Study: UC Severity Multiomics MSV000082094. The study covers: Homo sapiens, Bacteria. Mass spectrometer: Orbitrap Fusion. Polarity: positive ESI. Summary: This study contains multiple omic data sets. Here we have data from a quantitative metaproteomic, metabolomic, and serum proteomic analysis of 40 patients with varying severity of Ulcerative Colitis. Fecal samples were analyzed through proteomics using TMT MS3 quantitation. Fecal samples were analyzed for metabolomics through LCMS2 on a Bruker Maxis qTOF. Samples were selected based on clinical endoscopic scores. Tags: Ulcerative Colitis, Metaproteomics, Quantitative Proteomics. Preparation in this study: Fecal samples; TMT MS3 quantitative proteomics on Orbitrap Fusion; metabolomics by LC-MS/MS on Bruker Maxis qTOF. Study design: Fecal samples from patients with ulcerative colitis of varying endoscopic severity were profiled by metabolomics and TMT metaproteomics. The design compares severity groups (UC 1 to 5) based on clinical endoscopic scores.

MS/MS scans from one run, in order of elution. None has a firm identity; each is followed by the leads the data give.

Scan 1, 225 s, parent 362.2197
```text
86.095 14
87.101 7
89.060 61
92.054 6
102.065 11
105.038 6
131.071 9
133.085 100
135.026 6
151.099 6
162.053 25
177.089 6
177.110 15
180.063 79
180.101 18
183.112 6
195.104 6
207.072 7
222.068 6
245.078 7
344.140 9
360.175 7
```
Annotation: Small ions: 102.065 C3H8N3O+, 89.060 C4H9O2+, 86.095 C5H12N+.

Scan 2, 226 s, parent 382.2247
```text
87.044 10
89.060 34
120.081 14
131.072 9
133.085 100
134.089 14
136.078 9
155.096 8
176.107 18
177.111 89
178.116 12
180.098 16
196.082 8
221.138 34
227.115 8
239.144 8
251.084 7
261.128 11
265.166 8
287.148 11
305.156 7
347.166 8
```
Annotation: Small ions: 120.081 C8H10N+, 89.060 C4H9O2+, 87.044 C4H7O2+.

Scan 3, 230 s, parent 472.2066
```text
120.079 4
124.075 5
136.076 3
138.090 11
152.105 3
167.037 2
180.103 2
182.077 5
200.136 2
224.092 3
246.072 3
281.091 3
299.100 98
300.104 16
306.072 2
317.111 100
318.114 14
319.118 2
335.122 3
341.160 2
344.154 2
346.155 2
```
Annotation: Best ion formula, uncertain: C24H30N3O7+. (p = 0.51).
Peak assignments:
- 317.111 = C16H17N2O5+ (C8H13NO2 lost)
- 299.100 = C16H15N2O4+ (C8H15NO3 lost)
- 138.090 = C8H12NO+
- 124.075 = C7H10NO+
- 120.079 = C8H10N+

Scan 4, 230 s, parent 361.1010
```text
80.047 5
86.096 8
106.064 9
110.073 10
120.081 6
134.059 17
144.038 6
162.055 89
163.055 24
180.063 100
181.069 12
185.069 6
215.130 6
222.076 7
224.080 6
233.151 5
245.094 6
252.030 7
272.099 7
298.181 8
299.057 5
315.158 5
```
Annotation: C17H17N2O7+; most likely C17H16N2O7 as [M+H]+. No structure assigned. (p = 0.85).
Peak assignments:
- 222.076 = C11H12NO4+ (C6H5NO3 lost)
- 185.069 = C11H9N2O+ (C6H8O6 lost)
- 180.063 = C9H10NO3+ (C8H7NO4 lost)
- 162.055 = C9H8NO2+ (C8H9NO5 lost)
- 134.059 = C8H8NO+
- 120.081 = C8H10N+
- 106.064 = C7H8N+

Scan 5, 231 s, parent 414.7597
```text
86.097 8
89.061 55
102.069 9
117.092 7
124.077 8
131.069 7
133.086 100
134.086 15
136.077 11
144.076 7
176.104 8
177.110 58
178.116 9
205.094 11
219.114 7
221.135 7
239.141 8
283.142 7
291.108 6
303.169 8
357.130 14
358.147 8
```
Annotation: Small ions: 89.061 C4H9O2+, 86.097 C5H12N+.

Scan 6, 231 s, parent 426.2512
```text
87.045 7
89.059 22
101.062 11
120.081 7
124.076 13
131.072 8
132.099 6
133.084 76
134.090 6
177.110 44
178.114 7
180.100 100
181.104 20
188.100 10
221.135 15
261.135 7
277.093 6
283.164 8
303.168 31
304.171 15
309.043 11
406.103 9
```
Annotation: Small ions: 124.076 C7H10NO+, 120.081 C8H10N+, 89.059 C4H9O2+.

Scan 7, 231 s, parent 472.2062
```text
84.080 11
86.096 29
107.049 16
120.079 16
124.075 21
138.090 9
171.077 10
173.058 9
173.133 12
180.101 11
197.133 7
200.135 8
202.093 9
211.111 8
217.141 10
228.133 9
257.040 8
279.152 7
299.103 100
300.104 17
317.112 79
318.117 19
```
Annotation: Candidate ion formulas, none certain: C22H35NO8P+, score 0.52. Under C22H35NO8P+: main product ions: 317.112 C14H22O6P+, 299.103 C14H20O5P+, 257.040 C7H14O8P+, 228.133 C8H23NO4P+, 217.141 C11H21O4+, 211.111 C15H15O+, 180.101 C10H14NO2+, 173.133 C13H17+, 173.058 C11H9O2+, 171.077 C5H16O4P+, 138.090 C8H12NO+, 124.075 C7H10NO+, 107.049 C7H7O+, 86.096 C5H12N+, 84.080 C5H10N+.

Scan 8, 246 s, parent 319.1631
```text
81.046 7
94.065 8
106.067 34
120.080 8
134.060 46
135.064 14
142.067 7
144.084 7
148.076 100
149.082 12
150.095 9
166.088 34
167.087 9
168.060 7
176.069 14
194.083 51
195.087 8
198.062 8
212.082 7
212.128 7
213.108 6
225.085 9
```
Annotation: C17H23N2O4+; most likely C17H22N2O4 as [M+H]+. No structure assigned. (p = 0.81).
Peak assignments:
- 225.085 = C10H13N2O4+ (C7H10 lost)
- 212.128 = C11H18NO3+ (C6H5NO lost)
- 176.069 = C10H10NO2+ (C7H13NO2 lost)
- 148.076 = C9H10NO+ (C8H13NO3 lost)
- 134.060 = C8H8NO+ (C9H15NO3 lost)
- 120.080 = C8H10N+ (C9H13NO4 lost)
- 94.065 = C6H8N+

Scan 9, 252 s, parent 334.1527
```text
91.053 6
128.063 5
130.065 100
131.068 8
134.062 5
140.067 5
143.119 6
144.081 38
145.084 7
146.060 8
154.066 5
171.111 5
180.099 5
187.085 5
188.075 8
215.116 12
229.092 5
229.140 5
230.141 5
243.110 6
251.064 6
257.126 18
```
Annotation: C20H20N3O2+; most likely C20H19N3O2 as [M+H]+. No structure assigned. (p = 0.80).
Peak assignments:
- 257.126 = C15H17N2O2+ (C5H3N lost)
- 243.110 = C14H15N2O2+ (C6H5N lost)
- 215.116 = C13H15N2O+ (C7H5NO lost)
- 187.085 = C11H11N2O+ (C9H9NO lost)
- 146.060 = C9H8NO+ (C11H12N2O lost)
- 144.081 = C10H10N+ (C10H10N2O2 lost)
- 130.065 = C9H8N+
- 91.053 = C7H7+

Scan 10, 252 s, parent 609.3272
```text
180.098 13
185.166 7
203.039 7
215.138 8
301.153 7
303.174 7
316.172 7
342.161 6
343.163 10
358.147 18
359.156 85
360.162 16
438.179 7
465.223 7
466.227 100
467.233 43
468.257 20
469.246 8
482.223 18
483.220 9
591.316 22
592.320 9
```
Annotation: C33H45N4O7+; most likely C33H44N4O7 as [M+H]+. No structure assigned. A better scan would help confirm this. (p = 0.92).
Peak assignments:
- 591.316 = C33H43N4O6+ (H2O lost)
- 483.220 = C25H31N4O6+ (C8H14O lost)
- 482.223 = C26H32N3O6+ (C7H13NO lost)
- 465.223 = C28H33O6+ (C5H12N4O lost)
- 358.147 = C14H22N4O7+•
- 343.163 = C19H23N2O4+
- 342.161 = C22H20N3O+
- 303.174 = C22H23O+
- 301.153 = C17H21N2O3+
- 215.138 = C10H19N2O3+
- 203.039 = C5H7N4O5+

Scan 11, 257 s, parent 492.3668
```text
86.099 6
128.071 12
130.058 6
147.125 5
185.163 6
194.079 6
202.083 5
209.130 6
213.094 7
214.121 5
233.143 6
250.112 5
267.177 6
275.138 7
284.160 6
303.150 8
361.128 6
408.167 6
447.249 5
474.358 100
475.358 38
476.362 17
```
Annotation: Best ion formula, uncertain: C29H50NO5+. (p = 0.61).
Peak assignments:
- 474.358 = C29H48NO4+ (H2O lost)
- 214.121 = C14H16NO+
- 209.130 = C16H17+
- 194.079 = C10H12NO3+
- 128.071 = C6H10NO2+

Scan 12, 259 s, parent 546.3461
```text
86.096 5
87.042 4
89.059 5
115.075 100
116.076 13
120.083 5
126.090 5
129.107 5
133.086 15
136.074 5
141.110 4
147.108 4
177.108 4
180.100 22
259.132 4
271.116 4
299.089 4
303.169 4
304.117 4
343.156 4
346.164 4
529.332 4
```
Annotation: Best ion formula, uncertain: C24H52NO12+. (p = 0.86).
Peak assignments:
- 343.156 = C13H27O10+
- 271.116 = C13H19O6+
- 180.100 = C10H14NO2+
- 136.074 = C8H10NO+
- 133.086 = C6H13O3+
- 126.090 = C7H12NO+
- 115.075 = C6H11O2+
- 89.059 = C4H9O2+
- 86.096 = C5H12N+

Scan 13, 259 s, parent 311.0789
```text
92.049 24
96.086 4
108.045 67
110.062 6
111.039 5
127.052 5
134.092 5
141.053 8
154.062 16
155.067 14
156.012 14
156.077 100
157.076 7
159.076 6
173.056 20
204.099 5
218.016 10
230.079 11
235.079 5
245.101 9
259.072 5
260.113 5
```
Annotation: Likely Sulfadimethoxine, COc1cc(NS(=O)(=O)c2ccc(N)cc2)nc(OC)n1 (C12H14N4O4S, [M+H]+). Class: Benzene and substituted derivatives. (p = 0.75).
Peak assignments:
- 245.101 = C12H13N4O2+ (H2O2S lost)
- 230.079 = C11H10N4O2+•
- 173.056 = C6H9N2O4+ (C6H6N2S lost)
- 159.076 = C6H11N2O3+ (C6H4N2OS lost)
- 157.076 = C10H9N2+ (C2H6N2O4S lost)
- 156.077 = C6H10N3O2+ from *Nc1cc(OC)nc(OC)n1
- 156.012 = C6H6NO2S+ from *S(=O)(=O)c1ccc(N)cc1
- 141.053 = C7H9O3+ (C5H6N4OS lost)
- 108.045 = C6H6NO+
- 92.049 = C6H6N+ from *c1ccc(N)cc1
Structure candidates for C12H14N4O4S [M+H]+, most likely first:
- Sulfadimethoxine, COc1cc(NS(=O)(=O)c2ccc(N)cc2)nc(OC)n1 0.75
- sulphamoprine, COc1cc(OC)nc(NS(=O)(=O)c2ccc(N)cc2)n1 0.09
- Sulfadoxine, COc1ncnc(NS(=O)(=O)c2ccc(N)cc2)c1OC 0.05
- not listed 0.11

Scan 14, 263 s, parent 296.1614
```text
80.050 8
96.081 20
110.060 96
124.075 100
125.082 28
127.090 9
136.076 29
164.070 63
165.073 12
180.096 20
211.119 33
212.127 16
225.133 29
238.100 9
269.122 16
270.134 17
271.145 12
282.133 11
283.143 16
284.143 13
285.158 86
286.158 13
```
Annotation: Small ions: 136.076 C8H10NO+, 96.081 C6H10N+, 80.050 C5H6N+.

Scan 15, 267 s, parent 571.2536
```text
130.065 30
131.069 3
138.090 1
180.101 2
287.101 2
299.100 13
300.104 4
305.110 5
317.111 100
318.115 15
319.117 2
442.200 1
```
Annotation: C32H35N4O6+; most likely C32H34N4O6 as [M+H]+. No structure assigned. (p = 0.81).
Peak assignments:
- 317.111 = C16H17N2O5+
- 305.110 = C15H17N2O5+
- 299.100 = C16H15N2O4+
- 130.065 = C9H8N+

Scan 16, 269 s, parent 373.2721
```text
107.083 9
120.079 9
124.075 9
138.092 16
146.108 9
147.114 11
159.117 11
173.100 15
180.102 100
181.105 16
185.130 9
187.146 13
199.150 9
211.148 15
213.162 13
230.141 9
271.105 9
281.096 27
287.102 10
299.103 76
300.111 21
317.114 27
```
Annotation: Best ion formula, uncertain: C24H37O3+. Some main peaks are unassigned, so the spectrum may be mixed.

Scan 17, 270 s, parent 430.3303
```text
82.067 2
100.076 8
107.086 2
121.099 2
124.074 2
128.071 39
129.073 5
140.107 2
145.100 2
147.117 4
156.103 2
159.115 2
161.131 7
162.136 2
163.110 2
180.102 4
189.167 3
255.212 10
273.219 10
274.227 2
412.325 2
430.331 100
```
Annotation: C27H44NO3+; most likely C27H43NO3 as [M+H]+. No structure assigned. (p = 0.83).
Peak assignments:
- 430.331 = C27H44NO3+ precursor
- 273.219 = C19H29O+ (C8H15NO2 lost)
- 180.102 = C10H14NO2+
- 163.110 = C11H15O+
- 161.131 = C12H17+
- 159.115 = C12H15+
- 147.117 = C11H15+
- 145.100 = C11H13+
- 140.107 = C8H14NO+
- 128.071 = C6H10NO2+
- 124.074 = C7H10NO+
- 107.086 = C8H11+
- 100.076 = C5H10NO+

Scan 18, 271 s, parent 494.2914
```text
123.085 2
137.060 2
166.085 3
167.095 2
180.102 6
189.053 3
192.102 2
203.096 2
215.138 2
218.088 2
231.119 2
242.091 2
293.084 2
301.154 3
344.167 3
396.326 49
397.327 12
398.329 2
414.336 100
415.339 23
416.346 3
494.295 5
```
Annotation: C27H44NO5S+; most likely C27H43NO5S as [M+H]+. No structure assigned. (p = 0.78).
Peak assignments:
- 494.295 = C27H44NO5S+ precursor
- 414.336 = C27H44NO2+ (SO3 lost)
- 396.326 = C27H42NO+ (H2O4S lost)
- 180.102 = C10H14NO2+

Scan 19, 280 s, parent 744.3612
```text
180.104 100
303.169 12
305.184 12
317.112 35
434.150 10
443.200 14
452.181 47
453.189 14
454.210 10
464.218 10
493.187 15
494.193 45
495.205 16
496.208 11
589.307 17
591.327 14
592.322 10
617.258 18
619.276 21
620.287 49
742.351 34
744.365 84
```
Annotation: Not annotated.

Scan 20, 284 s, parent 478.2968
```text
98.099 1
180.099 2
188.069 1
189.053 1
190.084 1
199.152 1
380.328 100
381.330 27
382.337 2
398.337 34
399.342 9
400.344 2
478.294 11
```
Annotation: Best ion formula, uncertain: C27H44NO4S+. (p = 0.63).
Peak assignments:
- 478.294 = C27H44NO4S+ precursor
- 398.337 = C27H44NO+ (SO3 lost)
- 380.328 = C27H42N+ (H2O4S lost)

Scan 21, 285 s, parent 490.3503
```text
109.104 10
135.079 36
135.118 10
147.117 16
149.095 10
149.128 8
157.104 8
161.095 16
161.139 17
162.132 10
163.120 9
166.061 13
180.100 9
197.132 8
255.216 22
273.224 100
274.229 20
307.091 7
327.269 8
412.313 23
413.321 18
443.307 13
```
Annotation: Best ion formula, uncertain: C29H48NO5+.

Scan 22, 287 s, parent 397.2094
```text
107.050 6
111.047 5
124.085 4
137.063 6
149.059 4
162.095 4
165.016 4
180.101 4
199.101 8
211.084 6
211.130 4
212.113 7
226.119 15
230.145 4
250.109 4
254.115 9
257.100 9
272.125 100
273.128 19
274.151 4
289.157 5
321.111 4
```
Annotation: C23H29N2O4+; most likely C23H28N2O4 as [M+H]+. No structure assigned. (p = 0.78).
Peak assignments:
- 289.157 = C21H21O+ (C2H8N2O3 lost)
- 272.125 = C16H18NO3+ (C7H11NO lost)
- 254.115 = C16H16NO2+ (C7H13NO2 lost)
- 226.119 = C12H18O4+•
- 180.101 = C10H14NO2+
- 149.059 = C9H9O2+
- 107.050 = C7H7O+
